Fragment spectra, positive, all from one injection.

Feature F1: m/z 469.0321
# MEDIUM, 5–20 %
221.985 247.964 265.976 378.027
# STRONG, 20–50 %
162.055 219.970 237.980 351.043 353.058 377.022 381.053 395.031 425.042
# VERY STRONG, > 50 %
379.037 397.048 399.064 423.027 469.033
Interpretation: Neutral losses: CO2 to 425.042, CH2O2 to 423.027, C2H2O3 to 395.031. No confident formula. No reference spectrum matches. RT = 1.7 min

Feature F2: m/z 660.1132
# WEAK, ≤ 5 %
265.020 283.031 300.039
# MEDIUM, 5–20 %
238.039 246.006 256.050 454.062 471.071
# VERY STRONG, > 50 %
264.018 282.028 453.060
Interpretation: Candidate ion formulas, none certain: C20H32NNaO20P+ 0.28. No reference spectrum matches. RT = 1.7 min

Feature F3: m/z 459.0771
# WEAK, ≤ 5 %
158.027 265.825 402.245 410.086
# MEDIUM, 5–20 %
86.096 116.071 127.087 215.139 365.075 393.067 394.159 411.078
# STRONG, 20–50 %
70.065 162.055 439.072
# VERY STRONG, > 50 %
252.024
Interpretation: Neutral losses: HF to 439.072. Small ions: 127.087 C6H11N2O+, 116.071 C5H10NO2+, 86.096 C5H12N+, 70.065 C4H8N+. No confident formula. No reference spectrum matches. RT = 1.7 min

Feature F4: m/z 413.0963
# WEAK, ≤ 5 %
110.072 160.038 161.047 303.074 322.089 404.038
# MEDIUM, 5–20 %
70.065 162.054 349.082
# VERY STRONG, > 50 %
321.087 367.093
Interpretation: Neutral losses: CH2O2 to 367.093, CH2O2 + H2O to 349.082. Small ions: 70.065 C4H8N+. No confident formula. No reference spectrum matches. RT = 1.7 min

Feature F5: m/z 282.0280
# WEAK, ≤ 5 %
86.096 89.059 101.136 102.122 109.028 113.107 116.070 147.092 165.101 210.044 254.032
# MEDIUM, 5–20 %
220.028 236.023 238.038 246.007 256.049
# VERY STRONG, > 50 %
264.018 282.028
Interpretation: Reads as metal adduct ion. Confidence 0.64. RT = 1.8 min

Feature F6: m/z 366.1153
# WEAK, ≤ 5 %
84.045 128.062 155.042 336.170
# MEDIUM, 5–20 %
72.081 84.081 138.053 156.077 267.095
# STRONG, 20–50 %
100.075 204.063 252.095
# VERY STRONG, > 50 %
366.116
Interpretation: Neutral losses: C6H10O5 to 204.063. Small ions: 156.077 C6H10N3O2+, 100.075 C5H10NO+, 84.081 C5H10N+, 84.045 C4H6NO+, 72.081 C4H10N+. Candidate ion formulas, none certain: C13H16N7O6+ 0.39. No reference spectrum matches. RT = 1.8 min

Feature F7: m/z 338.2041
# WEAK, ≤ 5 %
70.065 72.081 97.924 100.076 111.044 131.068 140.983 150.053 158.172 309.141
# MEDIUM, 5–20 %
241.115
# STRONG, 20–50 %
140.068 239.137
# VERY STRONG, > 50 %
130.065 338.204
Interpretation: Likely formula C15H29N3O4 ([M+Na]+, ion C15H29N3NaO4+). Confidence 0.90. RT = 1.8 min.
Possible structures for C15H29N3O4 [M+Na]+ (probability): CC(C)C(N)C(=O)NC(C(=O)NC(C(=O)O)C(C)C)C(C)C: 0.41; other: 0.59
Peaks: m/z 70.065 C4H8N+; m/z 72.081 C4H10N+; m/z 100.076 C5H10NO+; m/z 111.044 C6H7O2+; m/z 130.065 C9H8N+; m/z 140.068 C5H11NNaO2+; m/z 150.053 C6H9NNaO2+; m/z 239.137 C10H20N2NaO3+ loss of C5H9NO; m/z 241.115 C9H18N2NaO4+ loss of C6H11N; m/z 338.204 precursor

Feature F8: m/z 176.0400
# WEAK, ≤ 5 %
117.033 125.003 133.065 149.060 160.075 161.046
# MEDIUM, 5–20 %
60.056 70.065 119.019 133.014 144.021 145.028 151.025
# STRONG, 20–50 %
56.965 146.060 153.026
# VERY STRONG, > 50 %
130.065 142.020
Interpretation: Small ions: 130.065 C9H8N+. No confident formula. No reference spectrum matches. RT = 1.8 min

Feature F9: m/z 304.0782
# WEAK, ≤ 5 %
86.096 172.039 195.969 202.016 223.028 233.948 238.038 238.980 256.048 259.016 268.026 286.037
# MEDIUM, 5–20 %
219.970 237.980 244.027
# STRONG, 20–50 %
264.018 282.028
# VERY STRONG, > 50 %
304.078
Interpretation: Small ions: 86.096 C5H12N+. No confident formula. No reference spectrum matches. RT = 1.8 min

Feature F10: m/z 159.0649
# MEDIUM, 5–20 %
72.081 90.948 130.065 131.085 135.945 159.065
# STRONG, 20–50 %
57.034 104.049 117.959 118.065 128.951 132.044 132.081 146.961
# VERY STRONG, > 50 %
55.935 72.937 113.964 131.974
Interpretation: Tentative composition C7H11O4+. The call may need more than this one scan. RT = 1.8 min

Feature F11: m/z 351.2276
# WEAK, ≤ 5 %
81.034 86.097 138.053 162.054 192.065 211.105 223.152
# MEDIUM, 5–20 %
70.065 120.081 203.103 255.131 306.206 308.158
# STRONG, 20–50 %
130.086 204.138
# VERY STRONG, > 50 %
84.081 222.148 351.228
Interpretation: Candidate ion formulas, none certain: C19H31N2O4+ 0.60. If right, neutral C19H30N2O4, [M+H]+. Assuming C19H31N2O4+: fragment formulas: 306.206 C18H28NO3+, 222.148 C13H20NO2+, 204.138 C13H18NO+, 203.103 C8H15N2O4+, 130.086 C6H12NO2+, 120.081 C8H10N+, 84.081 C5H10N+, 70.065 C4H8N+. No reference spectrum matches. RT = 1.8 min

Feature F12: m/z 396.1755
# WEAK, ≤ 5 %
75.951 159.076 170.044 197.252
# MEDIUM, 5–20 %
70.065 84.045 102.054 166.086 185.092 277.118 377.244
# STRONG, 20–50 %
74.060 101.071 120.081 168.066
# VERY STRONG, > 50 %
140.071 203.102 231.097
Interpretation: [M+H]+ of C18H25N3O7; a weak lead is Thr-Glu-Phe, CC(O)C(N)C(=O)NC(CCC(=O)O)C(=O)NC(Cc1ccccc1)C(=O)O or something close to it. Class: Carboxylic acids and derivatives. Confidence 0.67. RT = 1.8 min.
Possible structures for C18H25N3O7 [M+H]+ (probability): Thr-Glu-Phe, CC(O)C(N)C(=O)NC(CCC(=O)O)C(=O)NC(Cc1ccccc1)C(=O)O: 0.67; Glu-Thr-Phe, CC(O)C(NC(=O)C(N)CCC(=O)O)C(=O)NC(Cc1ccccc1)C(=O)O: 0.07; other: 0.26
Peaks: m/z 70.065 C4H8N+; m/z 74.060 C3H8NO+; m/z 84.045 C4H6NO+; m/z 101.071 C4H9N2O+; m/z 102.054 C4H8NO2+; m/z 120.081 C8H10N+; m/z 140.071 C7H10NO2+; m/z 166.086 C9H12NO2+; m/z 168.066 C8H10NO3+; m/z 170.044 C7H8NO4+; m/z 185.092 C8H13N2O3+; m/z 203.102 C8H15N2O4+; m/z 231.097 C9H15N2O5+; m/z 277.118 C14H17N2O4+

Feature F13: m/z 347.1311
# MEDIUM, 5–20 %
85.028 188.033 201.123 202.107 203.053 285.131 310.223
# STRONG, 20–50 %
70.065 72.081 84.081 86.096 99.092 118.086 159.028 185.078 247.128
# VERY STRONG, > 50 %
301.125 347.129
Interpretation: Neutral losses: C6H10O5 to 185.078. Small ions: 118.086 C5H12NO2+, 99.092 C5H11N2+, 86.096 C5H12N+, 85.028 C4H5O2+, 84.081 C5H10N+, 72.081 C4H10N+, 70.065 C4H8N+. No confident formula. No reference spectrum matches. RT = 1.8 min

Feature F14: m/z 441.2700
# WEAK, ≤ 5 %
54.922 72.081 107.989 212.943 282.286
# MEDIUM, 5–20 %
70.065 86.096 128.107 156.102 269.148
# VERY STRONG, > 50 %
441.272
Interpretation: Tentative composition C21H37N4O6+. Another ion of the same compound would help confirm this. Confidence 0.89. RT = 1.8 min.
Peaks: m/z 70.065 C4H8N+; m/z 72.081 C4H10N+; m/z 86.096 C5H12N+; m/z 128.107 C7H14NO+; m/z 156.102 C8H14NO2+; m/z 269.148 C13H21N2O4+; m/z 441.272 precursor

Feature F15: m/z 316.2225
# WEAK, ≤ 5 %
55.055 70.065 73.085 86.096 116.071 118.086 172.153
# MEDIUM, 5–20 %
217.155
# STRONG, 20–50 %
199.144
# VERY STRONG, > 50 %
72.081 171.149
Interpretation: [M+H]+ of C15H29N3O4; probably CC(C)C(N)C(=O)NC(C(=O)NC(C(=O)O)C(C)C)C(C)C or a near isomer. Class: Polypeptides. Confidence 0.71. RT = 1.8 min.
Possible structures for C15H29N3O4 [M+H]+ (probability): CC(C)C(N)C(=O)NC(C(=O)NC(C(=O)O)C(C)C)C(C)C: 0.71; other: 0.29
Peaks: m/z 72.081 C4H10N+; m/z 171.149 C9H19N2O+; m/z 199.144 C10H19N2O2+; m/z 217.155 C10H21N2O3+ loss of C5H9NO

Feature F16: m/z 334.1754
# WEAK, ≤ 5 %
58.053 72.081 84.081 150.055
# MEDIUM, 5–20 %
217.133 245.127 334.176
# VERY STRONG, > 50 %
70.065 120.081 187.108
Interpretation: [M+H]+ of C17H23N3O4; probably Phe-Pro-Ala, CC(NC(=O)C1CCCN1C(=O)C(N)Cc1ccccc1)C(=O)O or a near isomer. Class: Polypeptides. Confidence 0.76. RT = 1.8 min.
Possible structures for C17H23N3O4 [M+H]+ (probability): Phe-Pro-Ala, CC(NC(=O)C1CCCN1C(=O)C(N)Cc1ccccc1)C(=O)O: 0.76; other: 0.24
Peaks: m/z 70.065 C4H8N+; m/z 120.081 C8H10N+; m/z 187.108 C8H15N2O3+; m/z 217.133 C13H17N2O+; m/z 334.176 precursor

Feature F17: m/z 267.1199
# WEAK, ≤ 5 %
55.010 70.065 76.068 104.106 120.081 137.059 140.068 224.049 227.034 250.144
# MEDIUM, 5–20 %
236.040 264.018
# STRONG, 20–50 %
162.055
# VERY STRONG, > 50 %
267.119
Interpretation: Small ions: 120.081 C8H10N+, 70.065 C4H8N+. No confident formula. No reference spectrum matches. RT = 1.9 min

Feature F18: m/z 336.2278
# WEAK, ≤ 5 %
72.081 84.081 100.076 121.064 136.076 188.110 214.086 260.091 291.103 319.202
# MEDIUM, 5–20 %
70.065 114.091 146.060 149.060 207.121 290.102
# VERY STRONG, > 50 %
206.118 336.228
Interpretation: Likely formula C18H29N3O3 ([M+H]+, ion C18H30N3O3+). Confidence 0.85. RT = 1.9 min.
Peaks: m/z 70.065 C4H8N+; m/z 114.091 C6H12NO+; m/z 146.060 C9H8NO+; m/z 149.060 C9H9O2+; m/z 206.118 C12H16NO2+; m/z 336.228 precursor

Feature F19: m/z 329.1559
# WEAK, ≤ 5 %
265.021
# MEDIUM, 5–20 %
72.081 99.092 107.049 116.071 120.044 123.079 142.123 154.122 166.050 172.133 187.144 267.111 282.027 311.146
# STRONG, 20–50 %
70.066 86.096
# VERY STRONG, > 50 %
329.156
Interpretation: Neutral losses: H2O to 311.146. Candidate ion formulas, none certain: C12H21N6O5+ 0.74. If right, neutral C12H20N6O5, [M+H]+. Assuming C12H21N6O5+: main product ions: 311.146 C12H19N6O4+, 187.144 C9H19N2O2+, 172.133 C9H18NO2+, 166.050 C8H8NO3+, 154.122 C9H16NO+, 142.123 C8H16NO+, 120.044 C7H6NO+, 116.071 C5H10NO2+, 107.049 C7H7O+, 99.092 C5H11N2+, 86.096 C5H12N+, 72.081 C4H10N+, 70.066 C4H8N+. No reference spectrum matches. RT = 1.9 min

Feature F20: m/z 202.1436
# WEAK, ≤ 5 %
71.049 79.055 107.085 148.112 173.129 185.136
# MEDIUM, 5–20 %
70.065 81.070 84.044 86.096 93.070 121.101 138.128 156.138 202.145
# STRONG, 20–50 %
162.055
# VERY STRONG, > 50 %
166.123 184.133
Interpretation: Likely formula C10H19NO3 ([M+H]+, ion C10H20NO3+). Confidence 0.79. RT = 1.9 min.
Possible structures for C10H19NO3 [M+H]+ (probability): 10-amino-9-oxodecanoic acid, NCC(=O)CCCCCCCC(=O)O: 0.10; other: 0.90
Peaks: m/z 70.065 C4H8N+; m/z 81.070 C6H9+; m/z 84.044 C4H6NO+; m/z 86.096 C5H12N+; m/z 93.070 C7H9+; m/z 121.101 C9H13+ loss of CH7NO3; m/z 138.128 C9H16N+ loss of CH2O2 + H2O; m/z 148.112 C10H14N+ loss of 3 H2O; m/z 156.138 C9H18NO+ loss of CH2O2; m/z 166.123 C10H16NO+ loss of 2 H2O; m/z 184.133 C10H18NO2+ loss of H2O; m/z 202.145 precursor

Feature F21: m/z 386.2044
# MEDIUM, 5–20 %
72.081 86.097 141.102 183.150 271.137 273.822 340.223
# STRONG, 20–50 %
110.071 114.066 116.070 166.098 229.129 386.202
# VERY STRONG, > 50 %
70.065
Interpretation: Tentative composition C16H28N5O6+. Class: Carboxylic acids and derivatives. Confidence 0.70. RT = 1.9 min.
Peaks: m/z 70.065 C4H8N+; m/z 72.081 C4H10N+; m/z 86.097 C5H12N+; m/z 110.071 C5H8N3+; m/z 114.066 C4H8N3O+; m/z 116.070 C5H10NO2+; m/z 141.102 C7H13N2O+; m/z 166.098 C8H12N3O+; m/z 229.129 C9H17N4O3+; m/z 386.202 precursor

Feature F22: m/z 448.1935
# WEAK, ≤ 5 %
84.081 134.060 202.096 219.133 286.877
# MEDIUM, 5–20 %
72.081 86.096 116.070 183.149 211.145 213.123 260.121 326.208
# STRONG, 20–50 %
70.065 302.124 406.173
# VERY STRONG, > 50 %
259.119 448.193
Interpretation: Tentative composition C19H26N7O6+. Class: Carboxylic acids and derivatives. Confidence 0.60. RT = 1.9 min.
Possible structures for C19H25N7O6 [M+H]+ (probability): NC1=NC2NCC(CNc3ccc(C(=O)NC(CCC(=O)O)C(=O)O)cc3)NC2C(=O)N1: 0.33; other: 0.67
Peaks: m/z 70.065 C4H8N+; m/z 72.081 C4H10N+; m/z 84.081 C5H10N+; m/z 86.096 C5H12N+; m/z 116.070 C5H10NO2+; m/z 183.149 C10H19N2O+; m/z 211.145 C11H19N2O2+; m/z 213.123 C10H17N2O3+; m/z 219.133 C9H19N2O4+; m/z 259.119 C13H15N4O2+; m/z 302.124 C14H16N5O3+; m/z 326.208 C17H24N7+; m/z 406.173 C18H24N5O6+ loss of CH2N2; m/z 448.193 precursor

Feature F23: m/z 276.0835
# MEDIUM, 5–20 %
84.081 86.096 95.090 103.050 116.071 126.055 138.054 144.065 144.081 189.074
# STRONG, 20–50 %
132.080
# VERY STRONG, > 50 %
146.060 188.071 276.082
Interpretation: Small ions: 144.081 C10H10N+, 144.065 C6H10NO3+, 132.080 C9H10N+, 126.055 C6H8NO2+, 116.071 C5H10NO2+, 103.050 C3H7N2O2+, 86.096 C5H12N+, 84.081 C5H10N+. Candidate ion formulas, none certain: C12H15NNaO5+ 0.16. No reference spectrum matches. RT = 1.9 min

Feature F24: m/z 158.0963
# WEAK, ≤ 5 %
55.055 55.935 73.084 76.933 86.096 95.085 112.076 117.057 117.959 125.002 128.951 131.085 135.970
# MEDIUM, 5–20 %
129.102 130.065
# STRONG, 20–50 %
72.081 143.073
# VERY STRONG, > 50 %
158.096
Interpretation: Tentative composition C11H12N+. RT = 1.9 min

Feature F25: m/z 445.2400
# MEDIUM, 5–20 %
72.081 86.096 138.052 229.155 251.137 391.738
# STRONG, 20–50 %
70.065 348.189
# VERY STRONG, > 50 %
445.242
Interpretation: Tentative composition C21H34N4NaO5+. Confidence 0.67. RT = 1.9 min.
Peaks: m/z 70.065 C4H8N+; m/z 72.081 C4H10N+; m/z 86.096 C5H12N+; m/z 138.052 C5H9NNaO2+; m/z 229.155 C11H21N2O3+; m/z 251.137 C11H20N2NaO3+; m/z 348.189 C16H27N3NaO4+ loss of C5H7NO; m/z 445.242 precursor

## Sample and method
Sample origin: Homo sapiens
Acquired on: Q Exactive
Preparation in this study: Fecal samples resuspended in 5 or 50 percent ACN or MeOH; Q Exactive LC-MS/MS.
Material: feces
Extract: 5% methanol
Data set: Fecal characterization test dataset
